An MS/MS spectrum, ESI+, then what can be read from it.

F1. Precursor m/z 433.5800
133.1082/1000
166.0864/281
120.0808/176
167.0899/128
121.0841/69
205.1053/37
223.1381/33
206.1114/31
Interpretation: Fragments with one fitting formula: 166.0864 C9H12NO2+, 120.0808 C8H10N+. Retention time: 8.6 min.

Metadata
Acquired on: LTQ Velos ETD
Study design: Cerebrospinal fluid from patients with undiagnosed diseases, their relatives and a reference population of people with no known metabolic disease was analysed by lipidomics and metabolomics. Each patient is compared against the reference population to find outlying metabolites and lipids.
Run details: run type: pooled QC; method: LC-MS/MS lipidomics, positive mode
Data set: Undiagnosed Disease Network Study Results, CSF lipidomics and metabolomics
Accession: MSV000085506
